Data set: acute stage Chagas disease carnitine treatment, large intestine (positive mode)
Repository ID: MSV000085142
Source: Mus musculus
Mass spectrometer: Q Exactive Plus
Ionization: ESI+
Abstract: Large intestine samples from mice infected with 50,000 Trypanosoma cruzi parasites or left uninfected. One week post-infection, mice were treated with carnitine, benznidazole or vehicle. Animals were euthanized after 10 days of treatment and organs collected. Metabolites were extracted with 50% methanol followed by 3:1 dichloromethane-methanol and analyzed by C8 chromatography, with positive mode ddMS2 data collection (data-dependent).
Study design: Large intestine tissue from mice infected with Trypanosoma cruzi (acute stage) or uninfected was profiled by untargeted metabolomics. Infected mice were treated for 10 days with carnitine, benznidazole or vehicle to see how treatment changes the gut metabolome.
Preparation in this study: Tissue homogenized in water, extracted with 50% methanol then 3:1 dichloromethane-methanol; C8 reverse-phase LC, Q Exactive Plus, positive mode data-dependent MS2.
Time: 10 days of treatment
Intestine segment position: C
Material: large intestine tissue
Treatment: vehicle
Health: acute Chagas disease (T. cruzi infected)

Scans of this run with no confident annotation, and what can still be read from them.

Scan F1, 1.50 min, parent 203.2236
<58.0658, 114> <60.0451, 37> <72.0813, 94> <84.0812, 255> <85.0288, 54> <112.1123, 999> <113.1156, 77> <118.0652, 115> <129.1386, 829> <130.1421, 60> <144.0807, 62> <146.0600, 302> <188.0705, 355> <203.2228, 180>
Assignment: Composition C10H27N4+; not identified further. Much of the strong signal is not assigned to this ion.

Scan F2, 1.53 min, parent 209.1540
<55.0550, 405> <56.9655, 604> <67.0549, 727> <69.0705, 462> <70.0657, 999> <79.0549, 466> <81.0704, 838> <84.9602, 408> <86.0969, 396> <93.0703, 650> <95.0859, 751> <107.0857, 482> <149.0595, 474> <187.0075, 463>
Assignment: Small ions: 107.0857 C8H11+, 95.0859 C7H11+, 93.0703 C7H9+, 86.0969 C5H12N+, 81.0704 C6H9+, 79.0549 C6H7+, 69.0705 C5H9+, 67.0549 C5H7+, 55.0550 C4H7+. Commonly read as 86.0969 (leucine or isoleucine immonium), though other structures fit. Formula: undetermined. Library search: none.

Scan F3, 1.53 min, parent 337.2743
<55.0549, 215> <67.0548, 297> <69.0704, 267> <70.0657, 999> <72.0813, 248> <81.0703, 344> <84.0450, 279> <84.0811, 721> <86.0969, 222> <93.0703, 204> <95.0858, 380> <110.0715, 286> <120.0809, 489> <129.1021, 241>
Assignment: Small ions: 120.0809 C8H10N+, 110.0715 C5H8N3+, 95.0858 C7H11+, 93.0703 C7H9+, 86.0969 C5H12N+, 84.0811 C5H10N+, 84.0450 C4H6NO+, 81.0703 C6H9+, 72.0813 C4H10N+, 70.0657 C4H8N+, 69.0704 C5H9+, 67.0548 C5H7+, 55.0549 C4H7+. Commonly read as 120.0809 (phenylalanine immonium), 110.0715 (histidine immonium), 86.0969 (leucine or isoleucine immonium), though other structures fit. Formula: undetermined. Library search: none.

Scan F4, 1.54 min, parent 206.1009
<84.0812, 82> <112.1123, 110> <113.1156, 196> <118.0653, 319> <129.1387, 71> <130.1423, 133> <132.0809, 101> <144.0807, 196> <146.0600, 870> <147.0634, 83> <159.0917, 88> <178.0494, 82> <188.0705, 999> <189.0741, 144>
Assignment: Likely Tryptophan, NC(Cc1c[nH]c2ccccc12)C(=O)O (C11H12N2O2, [M+H]+). Likely class: Indoles and derivatives. The selected precursor is its M+1 isotope peak.

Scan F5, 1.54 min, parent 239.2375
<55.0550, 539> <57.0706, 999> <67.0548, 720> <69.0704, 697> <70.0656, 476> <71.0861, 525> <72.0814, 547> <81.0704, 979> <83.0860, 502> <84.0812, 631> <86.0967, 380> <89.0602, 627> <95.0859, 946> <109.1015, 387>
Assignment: Small ions: 109.1015 C8H13+, 95.0859 C7H11+, 83.0860 C6H11+, 81.0704 C6H9+, 71.0861 C5H11+, 69.0704 C5H9+, 67.0548 C5H7+, 57.0706 C4H9+, 55.0550 C4H7+. Formula: undetermined. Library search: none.

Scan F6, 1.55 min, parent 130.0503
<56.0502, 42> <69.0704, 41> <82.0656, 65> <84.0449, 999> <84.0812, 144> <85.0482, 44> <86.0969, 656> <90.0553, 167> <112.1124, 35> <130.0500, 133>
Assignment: Likely Pyroglutamic acid, O=C1CCC(C(=O)O)N1 or a close isomer (C5H7NO3, [M+H]+). Likely class: Carboxylic acids and derivatives.
Fragment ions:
- 56.0502 C3H6N+ (loss of C2H2O3)
- 84.0449 C4H6NO+ (loss of CH2O2)
- 130.0500 precursor
Possible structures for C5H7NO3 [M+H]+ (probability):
- Pyroglutamic acid, O=C1CCC(C(=O)O)N1 0.39
- 4-hydroxy-2,3-dihydro-1H-pyrrole-2-carboxylic acid, O=C(O)C1CC(O)=CN1 0.03
- none of these 0.58

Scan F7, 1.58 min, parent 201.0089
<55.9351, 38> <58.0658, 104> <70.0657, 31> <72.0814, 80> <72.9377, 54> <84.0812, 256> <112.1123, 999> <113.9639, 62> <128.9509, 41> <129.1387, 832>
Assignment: Likely iron adduct ion: FeC7H10N2Na+. A better scan would help confirm this.

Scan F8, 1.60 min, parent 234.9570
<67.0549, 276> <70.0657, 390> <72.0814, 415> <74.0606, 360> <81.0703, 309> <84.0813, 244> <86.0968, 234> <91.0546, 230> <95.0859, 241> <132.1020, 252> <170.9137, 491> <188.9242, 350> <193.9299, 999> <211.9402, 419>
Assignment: Reads as inorganic or metal-containing ion. A better scan would help confirm this.

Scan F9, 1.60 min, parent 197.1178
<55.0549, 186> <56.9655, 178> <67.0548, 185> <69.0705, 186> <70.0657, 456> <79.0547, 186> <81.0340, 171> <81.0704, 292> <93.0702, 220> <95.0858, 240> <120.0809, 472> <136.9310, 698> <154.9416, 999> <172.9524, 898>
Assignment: Small ions: 120.0809 C8H10N+, 95.0858 C7H11+, 93.0702 C7H9+, 81.0704 C6H9+, 81.0340 C5H5O+, 79.0547 C6H7+, 69.0705 C5H9+, 67.0548 C5H7+, 55.0549 C4H7+. Commonly read as 120.0809 (phenylalanine immonium), though other structures fit. Formula: undetermined. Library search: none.

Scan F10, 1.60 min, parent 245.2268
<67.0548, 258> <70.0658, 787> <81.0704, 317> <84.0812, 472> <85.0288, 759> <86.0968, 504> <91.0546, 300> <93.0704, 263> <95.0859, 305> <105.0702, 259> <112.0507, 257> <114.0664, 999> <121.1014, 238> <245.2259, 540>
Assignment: Small ions: 121.1014 C9H13+, 105.0702 C8H9+, 95.0859 C7H11+, 93.0704 C7H9+, 91.0546 C7H7+, 81.0704 C6H9+, 67.0548 C5H7+. Commonly read as 91.0546 (benzyl or tropylium), though other structures fit. Formula: undetermined. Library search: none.

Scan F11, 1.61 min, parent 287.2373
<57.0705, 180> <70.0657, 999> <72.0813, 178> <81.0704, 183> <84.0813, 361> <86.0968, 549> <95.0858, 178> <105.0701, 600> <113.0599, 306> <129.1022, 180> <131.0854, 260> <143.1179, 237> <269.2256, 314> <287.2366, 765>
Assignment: Small ions: 131.0854 C10H11+, 105.0701 C8H9+, 95.0858 C7H11+, 86.0968 C5H12N+, 84.0813 C5H10N+, 81.0704 C6H9+, 72.0813 C4H10N+, 70.0657 C4H8N+, 57.0705 C4H9+. Commonly read as 86.0968 (leucine or isoleucine immonium), 84.0813 (lysine or pipecolate immonium), 70.0657 (proline immonium), though other structures fit. Formula: undetermined. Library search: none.

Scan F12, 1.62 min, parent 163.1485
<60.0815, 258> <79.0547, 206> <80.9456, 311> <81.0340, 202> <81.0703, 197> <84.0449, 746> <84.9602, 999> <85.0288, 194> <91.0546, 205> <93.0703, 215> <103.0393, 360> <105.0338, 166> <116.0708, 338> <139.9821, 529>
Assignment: Tentative composition C12H19+. Possibly formed in the source. Much of the strong signal is not assigned to this ion.

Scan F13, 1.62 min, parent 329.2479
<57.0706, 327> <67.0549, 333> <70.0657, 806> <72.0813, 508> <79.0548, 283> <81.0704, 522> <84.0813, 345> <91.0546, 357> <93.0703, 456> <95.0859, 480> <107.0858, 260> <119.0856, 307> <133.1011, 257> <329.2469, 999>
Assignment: Small ions: 133.1011 C10H13+, 119.0856 C9H11+, 107.0858 C8H11+, 95.0859 C7H11+, 93.0703 C7H9+, 91.0546 C7H7+, 84.0813 C5H10N+, 81.0704 C6H9+, 79.0548 C6H7+, 72.0813 C4H10N+, 70.0657 C4H8N+, 67.0549 C5H7+, 57.0706 C4H9+. Commonly read as 91.0546 (benzyl or tropylium), 84.0813 (lysine or pipecolate immonium), 70.0657 (proline immonium), though other structures fit. Formula: undetermined. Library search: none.

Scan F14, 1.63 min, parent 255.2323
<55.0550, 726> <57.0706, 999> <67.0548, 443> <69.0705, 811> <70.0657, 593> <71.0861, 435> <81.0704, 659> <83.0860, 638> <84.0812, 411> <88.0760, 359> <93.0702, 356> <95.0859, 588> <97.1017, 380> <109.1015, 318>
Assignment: Small ions: 109.1015 C8H13+, 97.1017 C7H13+, 95.0859 C7H11+, 83.0860 C6H11+, 81.0704 C6H9+, 71.0861 C5H11+, 69.0705 C5H9+, 67.0548 C5H7+, 57.0706 C4H9+, 55.0550 C4H7+. Formula: undetermined. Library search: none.

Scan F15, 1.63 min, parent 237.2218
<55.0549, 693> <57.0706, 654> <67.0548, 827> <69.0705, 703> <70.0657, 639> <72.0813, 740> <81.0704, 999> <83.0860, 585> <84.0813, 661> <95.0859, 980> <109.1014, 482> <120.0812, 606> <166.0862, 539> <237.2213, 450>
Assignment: Small ions: 109.1014 C8H13+, 95.0859 C7H11+, 83.0860 C6H11+, 81.0704 C6H9+, 69.0705 C5H9+, 67.0548 C5H7+, 57.0706 C4H9+, 55.0549 C4H7+. Formula: undetermined. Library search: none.
